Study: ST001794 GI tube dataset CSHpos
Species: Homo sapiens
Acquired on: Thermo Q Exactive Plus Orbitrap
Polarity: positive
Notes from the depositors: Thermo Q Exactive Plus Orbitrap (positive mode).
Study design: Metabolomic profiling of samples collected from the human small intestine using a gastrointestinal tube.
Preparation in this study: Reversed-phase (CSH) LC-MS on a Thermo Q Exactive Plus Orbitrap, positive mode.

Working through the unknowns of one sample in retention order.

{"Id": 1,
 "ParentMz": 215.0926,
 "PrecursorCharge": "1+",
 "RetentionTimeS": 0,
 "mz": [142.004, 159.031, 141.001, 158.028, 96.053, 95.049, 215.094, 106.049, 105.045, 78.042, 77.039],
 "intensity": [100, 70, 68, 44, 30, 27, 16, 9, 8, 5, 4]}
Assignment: Low-mass fragments fit 105.045 C6H5N2+, 95.049 C6H7O+. Formula: undetermined. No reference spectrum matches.

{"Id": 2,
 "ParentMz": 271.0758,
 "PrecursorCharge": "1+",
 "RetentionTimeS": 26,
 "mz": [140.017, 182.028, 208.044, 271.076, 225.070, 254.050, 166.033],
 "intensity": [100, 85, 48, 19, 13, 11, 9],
 "annotation": ["C6H6NOS+ (C5H9NO3 lost)", "C8H8NO2S+ (*Sc1cc(NC(C)=O)ccc1O)", "C10H10NO2S+ (CH5NO2 lost)", "C11H15N2O4S+ (precursor)", "C10H13N2O2S+ (CH2O2 lost)", "C11H12NO4S+ (NH3 lost)", "C8H8NOS+ (C3H7NO3 lost)"]}
Assignment: [M+H]+ of C11H14N2O4S, probably 3-(Cystein-S-yl)paracetamol, CC(=O)Nc1ccc(O)c(SCC(N)C(=O)O)c1. Likely class: Carboxylic acids and derivatives.
Ranked candidates for C11H14N2O4S [M+H]+: 3-(Cystein-S-yl)paracetamol, CC(=O)Nc1ccc(O)c(SCC(N)C(=O)O)c1 0.74 | CC(=O)Nc1ccc(O)cc1SCC(N)C(=O)O 0.04 | not listed 0.22

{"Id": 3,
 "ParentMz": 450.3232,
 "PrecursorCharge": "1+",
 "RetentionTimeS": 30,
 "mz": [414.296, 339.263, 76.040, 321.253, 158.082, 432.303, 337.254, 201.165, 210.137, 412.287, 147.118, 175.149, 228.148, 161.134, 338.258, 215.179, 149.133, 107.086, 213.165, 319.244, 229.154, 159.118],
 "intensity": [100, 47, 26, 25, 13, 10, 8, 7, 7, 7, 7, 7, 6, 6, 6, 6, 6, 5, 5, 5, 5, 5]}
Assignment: The ion is C26H44NO5+.

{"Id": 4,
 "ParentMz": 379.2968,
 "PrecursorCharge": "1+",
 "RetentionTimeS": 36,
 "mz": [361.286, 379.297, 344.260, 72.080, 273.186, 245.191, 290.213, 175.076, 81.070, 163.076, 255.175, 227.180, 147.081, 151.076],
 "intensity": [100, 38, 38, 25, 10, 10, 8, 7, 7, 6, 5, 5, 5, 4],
 "annotation": ["C22H37N2O2+ (H2O lost)", "C22H39N2O3+ (precursor)", "C22H34NO2+ (H2O + NH3 lost)", "C4H10N+", "", "C17H25O+ (C5H14N2O2 lost)", "C18H28NO2+ (C4H11NO lost)", "C11H11O2+", "C6H9+", "C10H11O2+", "", "", "C10H11O+", "C9H11O2+"]}
Assignment: Ion C22H39N2O3+, likely [M+H]+ of C22H38N2O3; structure open.

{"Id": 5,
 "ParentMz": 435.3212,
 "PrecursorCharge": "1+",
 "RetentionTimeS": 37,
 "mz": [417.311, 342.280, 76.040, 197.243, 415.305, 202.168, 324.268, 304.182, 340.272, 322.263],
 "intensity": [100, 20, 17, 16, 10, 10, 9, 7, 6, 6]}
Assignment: Neutral losses: H2O to 417.311. Low-mass fragments fit 76.040 C2H6NO2+. Formula candidates: C23H44N2NaO4+ (score 0.13, explains 59%). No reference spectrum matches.

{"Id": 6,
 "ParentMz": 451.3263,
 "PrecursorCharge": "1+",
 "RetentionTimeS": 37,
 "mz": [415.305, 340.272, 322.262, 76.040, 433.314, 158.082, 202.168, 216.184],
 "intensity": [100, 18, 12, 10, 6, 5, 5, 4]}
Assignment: The ion is C26H44NO5+. What was isolated is the M+1 isotope of that ion.

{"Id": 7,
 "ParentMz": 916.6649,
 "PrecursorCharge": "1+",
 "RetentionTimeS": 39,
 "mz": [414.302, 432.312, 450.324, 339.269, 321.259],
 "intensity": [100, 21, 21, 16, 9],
 "annotation": ["C26H40NO3+", "C26H42NO4+", "C26H44NO5+", "C24H35O+", "C24H33+"]}
Assignment: Tentative composition C52H90N3O10+. This ion alone may not settle the call.

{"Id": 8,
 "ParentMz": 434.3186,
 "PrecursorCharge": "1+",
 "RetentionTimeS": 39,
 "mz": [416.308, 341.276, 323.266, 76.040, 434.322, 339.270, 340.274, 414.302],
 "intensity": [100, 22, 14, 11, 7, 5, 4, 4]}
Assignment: Neutral losses: H2O to 416.308. Formula candidates: C28H40N3O+ (score 0.75, explains 41%). Top candidate: [M+H]+ of C28H39N3O. Assuming C28H40N3O+: fragments: 416.308 C28H38N3+, 339.270 C24H35O+. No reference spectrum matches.

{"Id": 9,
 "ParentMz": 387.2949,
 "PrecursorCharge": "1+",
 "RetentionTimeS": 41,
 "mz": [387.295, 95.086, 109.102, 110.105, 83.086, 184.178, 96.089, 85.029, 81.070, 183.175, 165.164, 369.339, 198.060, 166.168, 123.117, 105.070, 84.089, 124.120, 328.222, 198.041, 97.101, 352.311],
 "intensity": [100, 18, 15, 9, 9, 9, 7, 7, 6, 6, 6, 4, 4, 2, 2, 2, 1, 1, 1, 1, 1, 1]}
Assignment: Tentative composition C21H40NO5+. What was isolated is the M+1 isotope of that ion.

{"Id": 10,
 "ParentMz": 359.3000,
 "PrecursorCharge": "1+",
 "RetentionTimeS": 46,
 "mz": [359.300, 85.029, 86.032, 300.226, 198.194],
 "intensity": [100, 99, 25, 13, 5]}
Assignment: The ion is C20H40NO4+. Likely class: Fatty Acyls. What was isolated is the M+1 isotope of that ion.

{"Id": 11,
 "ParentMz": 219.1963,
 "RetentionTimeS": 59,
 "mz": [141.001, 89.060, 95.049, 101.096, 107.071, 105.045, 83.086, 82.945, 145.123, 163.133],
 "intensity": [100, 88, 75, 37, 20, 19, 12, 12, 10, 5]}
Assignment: The ion is C12H27O3+.

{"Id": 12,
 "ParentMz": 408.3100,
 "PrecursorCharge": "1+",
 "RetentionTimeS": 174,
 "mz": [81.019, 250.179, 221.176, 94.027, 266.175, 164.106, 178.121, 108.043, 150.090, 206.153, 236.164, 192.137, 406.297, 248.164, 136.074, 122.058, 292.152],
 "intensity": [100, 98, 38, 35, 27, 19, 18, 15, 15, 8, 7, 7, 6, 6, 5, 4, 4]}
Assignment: Formula candidates: C22H43NNaO4+ (score 0.08, explains 68%). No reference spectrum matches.

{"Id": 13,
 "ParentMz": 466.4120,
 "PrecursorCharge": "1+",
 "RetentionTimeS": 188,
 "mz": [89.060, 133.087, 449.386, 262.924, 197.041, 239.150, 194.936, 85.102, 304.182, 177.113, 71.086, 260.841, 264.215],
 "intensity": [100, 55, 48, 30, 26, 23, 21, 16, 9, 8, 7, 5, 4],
 "annotation": ["", "", "C25H53O6+ (NH3 lost)", "", "", "C10H23O6+", "", "C6H13+", "", "", "C5H11+", "", ""]}
Assignment: Ion C25H56NO6+, likely [M+NH4]+ of C25H52O6; structure open. Likely class: Organooxygen compounds. This scan alone may not settle the call.
Ranked candidates for C25H52O6 [M+NH4]+: CCCCCCCCCCCCCCCOCCOCCOCCOCCOCCO 0.48 | not listed 0.52

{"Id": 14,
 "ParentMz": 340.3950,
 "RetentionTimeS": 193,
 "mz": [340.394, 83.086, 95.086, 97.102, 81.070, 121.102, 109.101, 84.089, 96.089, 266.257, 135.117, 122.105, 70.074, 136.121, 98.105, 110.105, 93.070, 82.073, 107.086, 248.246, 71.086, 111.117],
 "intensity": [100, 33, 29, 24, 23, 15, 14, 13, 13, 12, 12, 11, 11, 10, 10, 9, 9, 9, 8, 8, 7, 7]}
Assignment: Low-mass fragments fit 135.117 C10H15+, 121.102 C9H13+, 111.117 C8H15+, 109.101 C8H13+, 107.086 C8H11+, 97.102 C7H13+, 95.086 C7H11+, 93.070 C7H9+, 83.086 C6H11+, 81.070 C6H9+, 71.086 C5H11+. Formula candidates: C23H50N+ (score 0.48, explains 56%). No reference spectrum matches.

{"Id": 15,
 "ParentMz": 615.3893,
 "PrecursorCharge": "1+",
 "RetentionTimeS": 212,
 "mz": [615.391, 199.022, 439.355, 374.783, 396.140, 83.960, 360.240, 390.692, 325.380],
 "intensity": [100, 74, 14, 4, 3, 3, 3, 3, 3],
 "annotation": ["C34H56NaO8+ (precursor)", "C6H8NaO6+", "C28H48NaO2+ (C6H8O6 lost)", "", "", "", "", "", ""]}
Assignment: Ion C34H56NaO8+, likely [M+Na]+ of C34H56O8; structure open.

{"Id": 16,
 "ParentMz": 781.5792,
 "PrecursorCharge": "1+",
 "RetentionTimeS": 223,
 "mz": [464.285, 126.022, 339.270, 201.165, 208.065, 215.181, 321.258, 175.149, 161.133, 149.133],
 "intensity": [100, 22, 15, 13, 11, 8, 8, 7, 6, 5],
 "annotation": ["C26H42NO4S+", "C2H8NO3S+", "C24H35O+", "C15H21+", "C7H14NO4S+", "C16H23+", "", "C13H19+", "C12H17+", "C11H17+"]}
Assignment: Ion C44H81N2O7S+, likely [M+NH4]+ of C44H77NO7S; structure open.
Ranked candidates for C44H77NO7S [M+NH4]+: CCCCCCCCC=CCCCCCCCC(=O)OC1CCC2(C)C(CCC3C2CC(O)C2(C)C(C(C)CCC(=O)NCCS(=O)(=O)O)CCC32)C1 0.45 | CCCCCCCCC=CCCCCCCCC(=O)OC1CCC2(C)C(C1)CC(O)C1C2CCC2(C)C(C(C)CCC(=O)NCCS(=O)(=O)O)CCC12 (in silico) 0.06 | not listed 0.49

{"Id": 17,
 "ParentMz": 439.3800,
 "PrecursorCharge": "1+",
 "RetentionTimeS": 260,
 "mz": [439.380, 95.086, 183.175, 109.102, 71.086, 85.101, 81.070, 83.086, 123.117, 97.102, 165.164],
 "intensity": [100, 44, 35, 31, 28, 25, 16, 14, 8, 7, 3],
 "annotation": ["C27H51O4+ (precursor)", "C7H11+", "C12H23O+", "C8H13+", "C5H11+", "C6H13+", "C6H9+", "C6H11+", "C9H15+", "C7H13+", "C12H21+"]}
Assignment: The ion is C27H51O4+. Likely class: Glycerolipids.

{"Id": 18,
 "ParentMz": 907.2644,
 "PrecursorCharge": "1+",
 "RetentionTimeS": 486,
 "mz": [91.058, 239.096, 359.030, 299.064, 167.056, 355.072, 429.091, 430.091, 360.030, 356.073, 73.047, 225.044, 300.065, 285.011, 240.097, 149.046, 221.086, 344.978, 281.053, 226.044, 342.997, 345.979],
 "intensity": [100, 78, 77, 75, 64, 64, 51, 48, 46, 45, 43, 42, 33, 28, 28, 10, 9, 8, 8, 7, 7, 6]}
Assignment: Reads as siloxane background ion.

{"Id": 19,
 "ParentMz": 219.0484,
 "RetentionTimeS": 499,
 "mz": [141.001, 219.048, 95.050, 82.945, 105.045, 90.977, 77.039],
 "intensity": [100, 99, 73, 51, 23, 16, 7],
 "annotation": ["C6H5O2S+ (*S(=O)(=O)c1ccccc1)", "C12H11O2S+ (precursor)", "C6H7O+ (C6H4OS lost)", "", "", "", "C6H5+ phenyl"]}
Assignment: [M+H]+ of C12H10O2S, probably Diphenylsulfone, O=S(=O)(c1ccccc1)c1ccccc1. Likely class: Benzene and substituted derivatives.
Ranked candidates for C12H10O2S [M+H]+: Diphenylsulfone, O=S(=O)(c1ccccc1)c1ccccc1 0.86 | not listed 0.14

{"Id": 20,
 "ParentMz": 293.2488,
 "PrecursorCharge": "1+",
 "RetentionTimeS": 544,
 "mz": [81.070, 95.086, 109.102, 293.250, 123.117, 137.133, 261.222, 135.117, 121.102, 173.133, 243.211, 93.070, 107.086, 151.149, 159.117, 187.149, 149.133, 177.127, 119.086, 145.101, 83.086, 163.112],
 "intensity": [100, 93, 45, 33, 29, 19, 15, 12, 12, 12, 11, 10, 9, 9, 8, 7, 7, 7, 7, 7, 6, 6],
 "annotation": ["C6H9+", "C7H11+ (C12H22O2 lost)", "C8H13+ (C11H20O2 lost)", "C19H33O2+ (precursor)", "C9H15+ (C10H18O2 lost)", "C10H17+ (C9H16O2 lost)", "C18H29O+ (CH4O lost)", "C10H15+ (C9H18O2 lost)", "C9H13+ (C10H20O2 lost)", "", "C18H27+ (CH6O2 lost)", "C7H9+", "C8H11+ (C11H22O2 lost)", "C11H19+ (C8H14O2 lost)", "C12H15+ (C7H18O2 lost)", "", "C11H17+ (C8H16O2 lost)", "C12H17O+ (C7H16O lost)", "C9H11+ (C10H22O2 lost)", "C11H13+ (C8H20O2 lost)", "C6H11+", "C11H15O+ (C8H18O lost)"]}
Assignment: A weak lead: FA 18:3 methyl ester, C19H32O2, [M+H]+.

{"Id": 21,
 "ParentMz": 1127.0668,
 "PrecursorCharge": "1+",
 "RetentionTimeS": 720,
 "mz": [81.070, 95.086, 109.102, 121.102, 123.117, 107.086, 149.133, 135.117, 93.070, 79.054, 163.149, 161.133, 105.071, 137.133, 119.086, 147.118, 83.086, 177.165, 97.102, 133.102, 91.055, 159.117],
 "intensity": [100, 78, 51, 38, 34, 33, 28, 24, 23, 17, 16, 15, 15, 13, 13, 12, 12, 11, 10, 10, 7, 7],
 "annotation": ["C6H9+", "C7H11+", "C8H13+", "C9H13+", "C9H15+", "C8H11+", "C11H17+", "C10H15+", "C7H9+", "C6H7+", "C12H19+", "C12H17+", "C8H9+", "C10H17+", "C9H11+", "C11H15+", "C6H11+", "C13H21+", "C7H13+", "C10H13+", "C7H7+", "C12H15+"]}
Assignment: Tentative composition C80H136NO+.
Ranked candidates for C80H132O [M+NH4]+: Dolichol-16, CC(C)=CCCC(C)=CCCC(C)=CCCC(C)=CCCC(C)=CCCC(C)=CCCC(C)=CCCC(C)=CCCC(C)=CCCC(C)=CCCC(C)=CCCC(C)=CCCC(C)=CCCC(C)=CCCC(C)=CCCC(C)CCO 0.29 | not listed 0.71
